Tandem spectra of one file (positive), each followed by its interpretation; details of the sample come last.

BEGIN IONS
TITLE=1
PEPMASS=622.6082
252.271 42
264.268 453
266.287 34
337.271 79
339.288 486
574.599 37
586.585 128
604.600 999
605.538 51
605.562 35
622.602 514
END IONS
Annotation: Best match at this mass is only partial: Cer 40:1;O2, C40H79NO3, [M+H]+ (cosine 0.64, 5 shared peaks). Candidate ion formulas, none certain: C40H80NO3+ 0.90. Top candidate: [M+H]+ of C40H79NO3. Assuming C40H80NO3+: fragments: 604.600 C40H78NO2+, 339.288 C21H39O3+, 337.271 C21H37O3+, 264.268 C18H34N+. Losses from the precursor: H2O to 604.600. RT = 8.5 min

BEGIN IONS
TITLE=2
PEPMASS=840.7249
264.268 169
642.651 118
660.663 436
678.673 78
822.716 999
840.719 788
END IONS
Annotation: Losses from the precursor: H2O to 822.716, C6H12O6 to 660.663. RT = 8.9 min

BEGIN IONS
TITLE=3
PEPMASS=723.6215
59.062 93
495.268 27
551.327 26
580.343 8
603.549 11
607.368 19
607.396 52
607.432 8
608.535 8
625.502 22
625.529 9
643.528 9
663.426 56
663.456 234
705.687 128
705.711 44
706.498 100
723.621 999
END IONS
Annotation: The ion is C43H83N2O6+. This ion alone may not settle the call. RT = 8.9 min

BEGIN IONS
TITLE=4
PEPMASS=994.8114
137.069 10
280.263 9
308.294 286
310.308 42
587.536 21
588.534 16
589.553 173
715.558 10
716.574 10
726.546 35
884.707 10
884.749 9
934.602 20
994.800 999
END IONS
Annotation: Likely formula C59H112NO8P ([M+H]+, ion C59H113NO8P+). Confidence 0.84. RT = 9.0 min.
Peak formulas, by exact mass: 308.294 C20H38NO+; 310.308 C20H40NO+; 587.536 C39H71O3+; 588.534 C38H70NO3+; 589.553 C39H73O3+; 726.546 C41H77NO7P+
Candidates for C59H112NO8P [M+H]+, with the chance of each: 0.30 CCCCCCCCC=CCCCCCCCCOCC(COP(=O)(O)OCCNC(=O)CCCCCCCC=CCCCCCCCC)OC(=O)CCCCCCCC=CCCCCCCCC; 0.70 something else

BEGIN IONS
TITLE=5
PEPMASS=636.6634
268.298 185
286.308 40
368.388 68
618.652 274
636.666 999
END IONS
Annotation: [M+H]+ of C42H85NO2; a weak lead is N-[(2S,3R)-3-hydroxyoctadecan-2-yl]tetracosanamide, CCCCCCCCCCCCCCCCCCCCCCCC(=O)NC(C)C(O)CCCCCCCCCCCCCCC or something close to it. Confidence 0.53. RT = 9.4 min.
Peak formulas, by exact mass: 268.298 C18H38N+; 286.308 C18H40NO+; 368.388 C24H50NO+; 618.652 C42H84NO+ (H2O lost); 636.666 precursor
Candidates for C42H85NO2 [M+H]+, with the chance of each: 0.53 N-[(2S,3R)-3-hydroxyoctadecan-2-yl]tetracosanamide, CCCCCCCCCCCCCCCCCCCCCCCC(=O)NC(C)C(O)CCCCCCCCCCCCCCC; 0.05 N-(1-hydroxyoctadecan-2-yl)tetracosanamide, CCCCCCCCCCCCCCCCCCCCCCCC(=O)NC(CO)CCCCCCCCCCCCCCCC; 0.42 something else

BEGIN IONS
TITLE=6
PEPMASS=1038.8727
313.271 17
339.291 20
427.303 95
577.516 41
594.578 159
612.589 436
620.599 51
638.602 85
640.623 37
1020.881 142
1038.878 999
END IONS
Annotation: Ion formula probably C62H118NO10+. What was isolated is the M+2 isotope of that ion. Confidence 0.69. RT = 9.6 min

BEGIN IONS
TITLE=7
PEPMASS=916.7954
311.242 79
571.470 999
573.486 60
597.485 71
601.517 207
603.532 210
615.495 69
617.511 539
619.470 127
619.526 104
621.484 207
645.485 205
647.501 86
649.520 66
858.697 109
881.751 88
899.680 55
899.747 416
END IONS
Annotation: Ion formula probably C55H107NNaO7+. This ion alone may not settle the call. Confidence 0.85. RT = 9.7 min.
Peak formulas, by exact mass: 571.470 C35H64NaO4+; 573.486 C35H66NaO4+; 601.517 C37H70NaO4+; 615.495 C37H68NaO5+; 617.511 C37H70NaO5+

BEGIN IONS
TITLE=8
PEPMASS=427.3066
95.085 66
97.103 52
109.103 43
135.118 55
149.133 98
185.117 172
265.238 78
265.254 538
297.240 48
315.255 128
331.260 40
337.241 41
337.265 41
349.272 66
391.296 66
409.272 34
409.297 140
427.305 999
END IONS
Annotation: Candidate ion formulas, none certain: C23H44N2O3P+ 0.23. Losses from the precursor: H2O to 409.297, C6H10O5 to 265.254. Small ions: 149.133 C11H17+, 135.118 C10H15+, 95.085 C7H11+. RT = 9.8 min

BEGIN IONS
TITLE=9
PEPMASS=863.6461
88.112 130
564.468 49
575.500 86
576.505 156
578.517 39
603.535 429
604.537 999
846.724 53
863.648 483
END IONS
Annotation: Ion formula probably C53H92KO6+. RT = 9.8 min.
Peak formulas, by exact mass: 575.500 C37H67O4+; 576.505 C39H69K+•; 603.535 C39H71O4+; 604.537 C41H73K+•; 863.648 precursor

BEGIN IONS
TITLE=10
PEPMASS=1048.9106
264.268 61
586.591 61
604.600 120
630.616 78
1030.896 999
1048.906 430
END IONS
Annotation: Ion formula probably C64H122NO9+. Likely class: Sphingolipids. Confidence 0.89. RT = 9.9 min.
Peak formulas, by exact mass: 264.268 C18H34N+; 586.591 C40H76NO+; 604.600 C40H78NO2+; 630.616 C42H80NO2+; 1030.896 C64H120NO8+ (H2O lost); 1048.906 precursor

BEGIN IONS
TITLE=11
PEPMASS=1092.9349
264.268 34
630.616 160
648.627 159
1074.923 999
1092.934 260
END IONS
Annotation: Likely formula C66H125NO10 ([M+H]+, ion C66H126NO10+). Likely class: Sphingolipids. Confidence 0.99. RT = 10.1 min.
Peak formulas, by exact mass: 630.616 C42H80NO2+; 648.627 C42H82NO3+; 1074.923 C66H124NO9+ (H2O lost); 1092.934 precursor
Candidates for C66H125NO10 [M+H]+, with the chance of each: 0.15 CCCCCCC=CCCCCCCCCCC(=O)OC1C(OCC(NC(=O)C(O)CCCCCCCCCCCCCCCCCCCCCC)C(O)C=CCCCCCCCCCCCCC)OC(CO)C(O)C1O; 0.85 something else

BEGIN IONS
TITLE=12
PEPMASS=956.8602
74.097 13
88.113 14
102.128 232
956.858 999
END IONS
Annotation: Ion formula probably C61H114NO6+. A better scan would help confirm this. Confidence 0.71. RT = 10.3 min

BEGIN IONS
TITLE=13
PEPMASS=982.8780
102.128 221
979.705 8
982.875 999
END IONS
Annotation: Ion formula probably C63H116NO6+. A better scan would help confirm this. Confidence 0.78. RT = 10.3 min

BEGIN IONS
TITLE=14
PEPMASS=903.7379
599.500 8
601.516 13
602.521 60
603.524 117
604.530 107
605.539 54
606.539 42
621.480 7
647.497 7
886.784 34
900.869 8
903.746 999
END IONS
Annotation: The ion is C57H100NaO6+. This ion alone may not settle the call. RT = 10.3 min

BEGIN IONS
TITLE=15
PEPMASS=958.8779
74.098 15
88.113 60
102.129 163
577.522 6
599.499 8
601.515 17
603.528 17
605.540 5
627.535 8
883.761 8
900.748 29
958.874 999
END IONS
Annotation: Small ions: 102.129 C6H16N+, 88.113 C5H14N+. RT = 10.5 min

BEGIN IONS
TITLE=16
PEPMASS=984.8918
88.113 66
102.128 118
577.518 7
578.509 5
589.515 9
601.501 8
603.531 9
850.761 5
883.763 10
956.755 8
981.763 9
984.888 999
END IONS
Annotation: Ion formula probably C63H118NO6+. Confidence 0.87. RT = 10.5 min.
Peak formulas, by exact mass: 577.518 C37H69O4+; 589.515 C38H69O4+; 603.531 C39H71O4+; 984.888 precursor

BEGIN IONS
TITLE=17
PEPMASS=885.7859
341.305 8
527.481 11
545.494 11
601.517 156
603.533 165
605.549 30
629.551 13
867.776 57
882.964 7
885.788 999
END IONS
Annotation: Ion formula probably C57H105O6+. RT = 10.7 min.
Peak formulas, by exact mass: 341.305 C21H41O3+; 527.481 C36H63O2+; 545.494 C36H65O3+; 601.517 C39H69O4+; 603.533 C39H71O4+; 605.549 C39H73O4+; 629.551 C41H73O4+; 867.776 C57H103O5+ (H2O lost); 885.788 precursor

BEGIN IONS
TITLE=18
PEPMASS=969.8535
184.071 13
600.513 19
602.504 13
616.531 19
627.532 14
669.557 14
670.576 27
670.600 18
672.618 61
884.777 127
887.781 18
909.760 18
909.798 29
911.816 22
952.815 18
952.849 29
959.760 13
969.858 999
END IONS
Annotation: Ion formula probably C61H113N2O6+. This ion alone may not settle the call. Confidence 0.86. RT = 10.8 min.
Peak formulas, by exact mass: 600.513 C39H68O4+•; 602.504 C37H66N2O4+•; 616.531 C39H70NO4+; 669.557 C42H73N2O4+; 670.576 C43H76NO4+; 672.618 C43H80N2O3+•; 909.798 C58H105N2O5+ (C3H8O lost); 911.816 C58H107N2O5+ (C3H6O lost); 969.858 precursor

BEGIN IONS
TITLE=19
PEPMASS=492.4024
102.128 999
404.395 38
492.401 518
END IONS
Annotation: Ion formula probably C30H54NO4+. Confidence 0.74. RT = 10.8 min.
Peak formulas, by exact mass: 102.128 C6H16N+; 492.401 precursor

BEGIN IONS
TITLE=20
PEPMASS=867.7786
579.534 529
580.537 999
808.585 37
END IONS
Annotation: The ion is C55H104NaO5+. This ion alone may not settle the call. RT = 11.0 min

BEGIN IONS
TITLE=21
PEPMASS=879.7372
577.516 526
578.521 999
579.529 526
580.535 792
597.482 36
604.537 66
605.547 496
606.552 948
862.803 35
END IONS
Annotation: Ion formula probably C55H100NaO6+. This spectrum alone may not be enough to confirm it. Confidence 0.66. RT = 11.0 min.
Peak formulas, by exact mass: 579.529 C35H72NaO4+

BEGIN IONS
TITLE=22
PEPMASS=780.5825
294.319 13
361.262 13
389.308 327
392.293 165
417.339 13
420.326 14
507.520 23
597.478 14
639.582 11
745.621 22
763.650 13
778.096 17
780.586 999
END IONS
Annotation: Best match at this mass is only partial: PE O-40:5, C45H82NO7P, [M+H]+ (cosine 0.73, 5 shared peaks). RT = 11.0 min

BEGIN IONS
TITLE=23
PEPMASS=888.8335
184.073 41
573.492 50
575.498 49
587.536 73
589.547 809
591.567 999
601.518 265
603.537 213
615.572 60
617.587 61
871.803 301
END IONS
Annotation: Ion formula probably C57H110NO5+. This ion alone may not settle the call. RT = 11.1 min

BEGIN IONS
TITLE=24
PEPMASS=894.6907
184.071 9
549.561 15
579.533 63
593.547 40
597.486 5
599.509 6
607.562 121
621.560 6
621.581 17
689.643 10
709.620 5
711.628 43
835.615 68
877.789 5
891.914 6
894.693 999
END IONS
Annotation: Probably PC 42:1, C50H98NO8P, as [M+Na]+. Confidence 0.73. RT = 11.1 min.
Peak formulas, by exact mass: 549.561 C37H73O2+; 835.615 C47H89NaO8P+ (C3H9N lost); 894.693 precursor

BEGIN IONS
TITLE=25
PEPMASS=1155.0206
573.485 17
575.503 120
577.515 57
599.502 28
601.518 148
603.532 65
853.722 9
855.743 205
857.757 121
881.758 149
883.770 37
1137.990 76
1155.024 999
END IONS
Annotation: [M+NH4]+ of C73H132O8; a weak lead is CCCCCC=CCC=CCCCCCCCC(=O)OCC(COC(=O)CCCCCCCC=CCC=CCCCCC)OC(=O)CCCCCC(CCCCCCCCCCC)OC(=O)CCCCCCCCCCCCCCC or something close to it. Likely class: Glycerolipids. Confidence 0.53. RT = 11.2 min.
Peak formulas, by exact mass: 853.722 C55H97O6+; 855.743 C55H99O6+; 857.757 C55H101O6+; 881.758 C57H101O6+; 883.770 C57H103O6+; 1155.024 precursor
Candidates for C73H132O8 [M+NH4]+, with the chance of each: 0.22 CCCCCC=CCC=CCCCCCCCC(=O)OCC(COC(=O)CCCCCCCC=CCC=CCCCCC)OC(=O)CCCCCCCC(CCCCCCCCC)OC(=O)CCCCCCCCCCCCCCC; 0.18 CCCCCC=CCC=CCCCCCCCC(=O)OCC(COC(=O)CCCCCCCC=CCC=CCCCCC)OC(=O)CCCCCC(CCCCCCCCCCC)OC(=O)CCCCCCCCCCCCCCC; 0.13 CCCCCC=CCC=CCCCCCCCC(=O)OCC(COC(=O)CCCCCCCC=CCC=CCCCCC)OC(=O)CCCC(CCCCCCCCCCCCC)OC(=O)CCCCCCCCCCCCCCC; 0.47 something else

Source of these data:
Source: Mus musculus
Time: 24 weeks of age
Material: sciatic nerve
Strain: C57BL/6
Treatment: high-fat diet
Project: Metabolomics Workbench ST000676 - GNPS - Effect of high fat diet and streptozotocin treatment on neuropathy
